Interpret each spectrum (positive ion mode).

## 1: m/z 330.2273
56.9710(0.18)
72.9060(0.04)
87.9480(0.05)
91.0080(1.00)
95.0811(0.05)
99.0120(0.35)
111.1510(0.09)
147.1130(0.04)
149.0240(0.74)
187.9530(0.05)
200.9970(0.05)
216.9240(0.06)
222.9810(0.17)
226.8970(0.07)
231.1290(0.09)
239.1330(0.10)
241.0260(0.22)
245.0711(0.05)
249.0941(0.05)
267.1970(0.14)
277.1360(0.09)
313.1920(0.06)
Tentative composition C17H32NO5+. Much of the strong signal is not assigned to this ion. Observed at 2.3 min.

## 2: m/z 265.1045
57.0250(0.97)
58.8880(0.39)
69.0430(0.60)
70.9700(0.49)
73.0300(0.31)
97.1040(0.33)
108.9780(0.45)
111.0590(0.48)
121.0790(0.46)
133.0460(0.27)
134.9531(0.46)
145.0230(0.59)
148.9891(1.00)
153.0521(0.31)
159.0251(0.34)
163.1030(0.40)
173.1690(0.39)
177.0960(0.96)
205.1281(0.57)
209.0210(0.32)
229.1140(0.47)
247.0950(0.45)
Not annotated. Observed at 2.3 min.

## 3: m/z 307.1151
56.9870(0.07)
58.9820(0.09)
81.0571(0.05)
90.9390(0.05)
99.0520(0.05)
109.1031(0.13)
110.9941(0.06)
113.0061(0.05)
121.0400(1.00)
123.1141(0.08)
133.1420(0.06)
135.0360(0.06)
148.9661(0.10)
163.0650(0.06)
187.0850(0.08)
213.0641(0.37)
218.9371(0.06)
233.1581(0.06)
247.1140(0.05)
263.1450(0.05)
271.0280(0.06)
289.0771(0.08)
Tentative composition C14H20NaO6+. Another ion of the same compound would help confirm this. Much of the strong signal is not assigned to this ion. Observed at 2.3 min.

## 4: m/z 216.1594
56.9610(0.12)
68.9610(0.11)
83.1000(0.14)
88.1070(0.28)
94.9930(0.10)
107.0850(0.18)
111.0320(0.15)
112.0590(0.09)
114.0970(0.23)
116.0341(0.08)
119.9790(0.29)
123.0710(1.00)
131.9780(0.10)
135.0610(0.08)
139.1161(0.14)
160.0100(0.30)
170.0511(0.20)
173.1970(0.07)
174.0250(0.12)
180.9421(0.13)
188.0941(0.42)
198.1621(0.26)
Tentative composition C11H22NO3+. Much of the strong signal is not assigned to this ion. Observed at 2.3 min.

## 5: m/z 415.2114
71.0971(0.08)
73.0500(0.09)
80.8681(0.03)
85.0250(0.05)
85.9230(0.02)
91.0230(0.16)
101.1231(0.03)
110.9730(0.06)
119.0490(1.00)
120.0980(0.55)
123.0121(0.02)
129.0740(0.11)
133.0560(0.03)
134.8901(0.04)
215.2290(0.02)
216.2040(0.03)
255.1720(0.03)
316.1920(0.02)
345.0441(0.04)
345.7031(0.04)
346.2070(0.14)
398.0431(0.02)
Tentative composition C24H31O6+. Estimated probability 0.57. Observed at 2.3 min.
Peaks:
119.0490 C8H7O+
Candidates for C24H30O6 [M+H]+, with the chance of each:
Cc1cccc(C(=O)OOC(C)(C)CCC(C)(C)OOC(=O)c2cccc(C)c2)c1: 13%
something else: 87%

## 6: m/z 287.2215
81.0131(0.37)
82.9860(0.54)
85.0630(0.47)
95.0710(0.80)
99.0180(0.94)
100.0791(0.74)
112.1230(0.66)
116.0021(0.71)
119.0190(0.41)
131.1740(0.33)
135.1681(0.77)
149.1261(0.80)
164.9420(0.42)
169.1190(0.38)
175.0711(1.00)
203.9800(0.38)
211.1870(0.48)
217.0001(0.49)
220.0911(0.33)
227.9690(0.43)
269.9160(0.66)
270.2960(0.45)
Tentative composition C16H31O4+. Much of the strong signal is not assigned to this ion. Observed at 2.3 min.

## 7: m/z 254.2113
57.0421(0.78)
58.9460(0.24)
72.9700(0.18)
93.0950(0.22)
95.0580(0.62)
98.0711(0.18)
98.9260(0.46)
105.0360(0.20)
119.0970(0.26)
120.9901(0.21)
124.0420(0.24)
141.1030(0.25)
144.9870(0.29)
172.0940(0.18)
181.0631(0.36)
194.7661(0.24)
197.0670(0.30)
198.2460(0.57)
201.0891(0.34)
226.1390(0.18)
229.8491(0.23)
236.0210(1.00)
Tentative composition C15H28NO2+. Observed at 2.3 min.

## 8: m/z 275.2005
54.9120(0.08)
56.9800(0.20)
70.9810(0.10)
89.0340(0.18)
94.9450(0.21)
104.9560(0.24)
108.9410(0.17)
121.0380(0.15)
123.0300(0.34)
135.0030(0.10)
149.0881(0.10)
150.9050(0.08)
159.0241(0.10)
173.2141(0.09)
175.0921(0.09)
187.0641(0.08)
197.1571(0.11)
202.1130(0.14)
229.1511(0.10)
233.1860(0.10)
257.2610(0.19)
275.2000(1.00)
Unknown. Observed at 2.3 min.

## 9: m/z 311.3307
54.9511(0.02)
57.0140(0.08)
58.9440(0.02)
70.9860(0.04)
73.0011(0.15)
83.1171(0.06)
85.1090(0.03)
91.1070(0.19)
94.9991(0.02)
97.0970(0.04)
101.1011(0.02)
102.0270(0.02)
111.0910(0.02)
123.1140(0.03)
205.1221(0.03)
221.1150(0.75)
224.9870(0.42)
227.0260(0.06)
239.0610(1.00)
Reads as siloxane background ion. A better scan would help confirm this. Estimated probability 0.93. Observed at 2.3 min.

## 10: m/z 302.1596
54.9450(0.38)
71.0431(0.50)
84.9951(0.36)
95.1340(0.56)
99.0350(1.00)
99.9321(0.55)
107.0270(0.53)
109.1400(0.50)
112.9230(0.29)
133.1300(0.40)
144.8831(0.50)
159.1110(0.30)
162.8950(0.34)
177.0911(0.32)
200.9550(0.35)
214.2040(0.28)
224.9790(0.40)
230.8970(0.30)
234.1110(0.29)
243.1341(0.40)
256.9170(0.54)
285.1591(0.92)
The ion is C14H24NO6+. A better scan would help confirm this. Much of the strong signal is not assigned to this ion. Observed at 2.3 min.

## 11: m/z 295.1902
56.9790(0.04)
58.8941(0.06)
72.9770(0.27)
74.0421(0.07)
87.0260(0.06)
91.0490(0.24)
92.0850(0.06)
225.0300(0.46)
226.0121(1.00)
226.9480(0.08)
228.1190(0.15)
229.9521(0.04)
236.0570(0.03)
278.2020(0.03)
Reads as siloxane background ion. A better scan would help confirm this. Estimated probability 0.93. Observed at 2.3 min.

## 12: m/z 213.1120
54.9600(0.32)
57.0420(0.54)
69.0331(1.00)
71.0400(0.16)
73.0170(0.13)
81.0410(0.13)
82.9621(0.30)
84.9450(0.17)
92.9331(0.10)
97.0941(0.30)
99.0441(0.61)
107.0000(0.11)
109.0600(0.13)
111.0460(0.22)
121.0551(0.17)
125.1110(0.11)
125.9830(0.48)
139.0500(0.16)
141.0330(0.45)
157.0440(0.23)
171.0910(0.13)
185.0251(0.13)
Tentative composition C11H17O4+. Much of the strong signal is not assigned to this ion. Observed at 2.3 min.

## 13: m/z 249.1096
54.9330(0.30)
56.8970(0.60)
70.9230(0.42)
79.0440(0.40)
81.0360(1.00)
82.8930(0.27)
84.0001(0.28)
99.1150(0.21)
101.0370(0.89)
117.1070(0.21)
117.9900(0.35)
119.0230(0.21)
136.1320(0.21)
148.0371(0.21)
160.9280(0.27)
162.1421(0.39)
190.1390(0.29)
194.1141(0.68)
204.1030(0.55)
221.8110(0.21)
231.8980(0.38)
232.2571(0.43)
Tentative composition C12H18NaO4+. Another ion of the same compound would help confirm this. Much of the strong signal is not assigned to this ion. Observed at 2.3 min.

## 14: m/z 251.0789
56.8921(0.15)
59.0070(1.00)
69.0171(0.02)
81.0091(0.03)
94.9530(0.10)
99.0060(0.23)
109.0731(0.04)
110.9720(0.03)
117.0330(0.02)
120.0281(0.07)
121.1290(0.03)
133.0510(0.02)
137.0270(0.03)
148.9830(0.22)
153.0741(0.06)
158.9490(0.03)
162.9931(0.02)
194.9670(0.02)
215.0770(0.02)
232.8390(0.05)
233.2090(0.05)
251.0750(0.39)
Tentative composition C13H12N2NaO2+. Another ion of the same compound would help confirm this. Much of the strong signal is not assigned to this ion. Observed at 2.3 min.

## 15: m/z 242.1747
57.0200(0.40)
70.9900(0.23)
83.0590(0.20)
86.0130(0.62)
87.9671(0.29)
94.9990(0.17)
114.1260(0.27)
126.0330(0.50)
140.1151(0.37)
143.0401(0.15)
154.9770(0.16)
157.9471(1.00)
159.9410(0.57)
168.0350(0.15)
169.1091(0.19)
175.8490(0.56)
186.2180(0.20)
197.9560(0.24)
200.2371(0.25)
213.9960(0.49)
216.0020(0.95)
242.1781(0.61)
Not annotated. Observed at 2.3 min.

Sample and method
Sample origin: Homo sapiens
MS platform: Orbitrap Eclipse
Method: MS/MS in quadrupole linear ion trap
Material: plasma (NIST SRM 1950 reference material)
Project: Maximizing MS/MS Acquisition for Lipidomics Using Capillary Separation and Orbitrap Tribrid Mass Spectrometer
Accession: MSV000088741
